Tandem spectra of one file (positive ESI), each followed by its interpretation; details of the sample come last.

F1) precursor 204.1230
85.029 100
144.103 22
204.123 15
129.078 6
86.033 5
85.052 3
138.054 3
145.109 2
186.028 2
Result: Ion formula C9H18NO4+; adduct and structure open. A better scan would help confirm this. Confidence 0.98. RT = 0.3 min.
Peak formulas, by exact mass: 85.029 C4H5O2+ (loss of C5H13NO2) | 144.103 C7H14NO2+ (loss of C2H4O2) | 204.123 precursor

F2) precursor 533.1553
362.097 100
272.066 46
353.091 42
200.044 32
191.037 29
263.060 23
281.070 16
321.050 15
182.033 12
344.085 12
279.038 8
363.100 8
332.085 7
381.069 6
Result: Tentative formulas, best first: C20H29N4O11S+, score 0.11. RT = 0.3 min

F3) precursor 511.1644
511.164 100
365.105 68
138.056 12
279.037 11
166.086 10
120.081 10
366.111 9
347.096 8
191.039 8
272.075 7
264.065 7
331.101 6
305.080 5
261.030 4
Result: Fragments with one fitting formula: 120.081 C8H10N+. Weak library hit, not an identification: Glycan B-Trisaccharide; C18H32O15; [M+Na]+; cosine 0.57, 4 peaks. RT = 0.5 min

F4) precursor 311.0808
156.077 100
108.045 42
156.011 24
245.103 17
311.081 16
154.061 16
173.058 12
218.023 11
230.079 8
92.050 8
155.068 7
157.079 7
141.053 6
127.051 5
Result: Likely Sulfadimethoxine, COc1cc(NS(=O)(=O)c2ccc(N)cc2)nc(OC)n1 (C12H14N4O4S, [M+H]+). Class: Benzene and substituted derivatives. Confidence 0.78. RT = 3.9 min.
Possible structures for C12H14N4O4S [M+H]+ (probability): 0.78 Sulfadimethoxine, COc1cc(NS(=O)(=O)c2ccc(N)cc2)nc(OC)n1 | 0.09 sulphamoprine, COc1cc(OC)nc(NS(=O)(=O)c2ccc(N)cc2)n1 | 0.05 Sulfadoxine, COc1ncnc(NS(=O)(=O)c2ccc(N)cc2)c1OC | 0.08 not listed
Peak formulas, by exact mass: 92.050 C6H6N+ from *c1ccc(N)cc1 | 108.045 C6H6NO+ | 127.051 C5H7N2O2+ (loss of C7H8N2O2S) | 154.061 C6H8N3O2+ from *Nc1cc(OC)nc(OC)n1 | 156.011 C4H4N4OS+• | 156.077 C6H10N3O2+ from *Nc1cc(OC)nc(OC)n1 | 173.058 C9H7N3O+• | 218.023 C6H8N3O4S+ from *S(=O)(=O)Nc1cc(OC)nc(OC)n1 | 245.103 C12H13N4O2+ (loss of H2O2S) | 311.081 precursor

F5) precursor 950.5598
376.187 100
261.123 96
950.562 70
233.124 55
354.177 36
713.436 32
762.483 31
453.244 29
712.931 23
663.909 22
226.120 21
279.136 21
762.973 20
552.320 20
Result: Unassigned. RT = 3.9 min

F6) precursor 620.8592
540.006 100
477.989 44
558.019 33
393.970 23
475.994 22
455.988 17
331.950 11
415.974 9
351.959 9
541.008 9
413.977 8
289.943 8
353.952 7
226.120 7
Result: Reads as inorganic or metal-containing ion. Confidence 0.80. RT = 4.2 min

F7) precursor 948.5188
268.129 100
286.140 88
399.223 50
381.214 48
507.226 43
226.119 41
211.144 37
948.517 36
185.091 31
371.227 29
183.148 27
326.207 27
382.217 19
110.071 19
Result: Fragments with one fitting formula: 110.071 C5H8N3+. RT = 4.8 min

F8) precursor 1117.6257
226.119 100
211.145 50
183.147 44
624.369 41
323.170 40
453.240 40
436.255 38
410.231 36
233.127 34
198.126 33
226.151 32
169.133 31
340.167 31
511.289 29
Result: Unassigned. RT = 5.3 min

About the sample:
Sample origin: Homo sapiens
Instrument: maXis
Study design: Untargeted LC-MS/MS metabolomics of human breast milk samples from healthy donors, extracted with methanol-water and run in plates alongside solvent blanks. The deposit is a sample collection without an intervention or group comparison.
Run details: clinical group: healthy; extract: methanol-water (4:1); method: positive ESI, C18 RP-UPLC, maXis Impact, 5 uL injection; material: breast milk
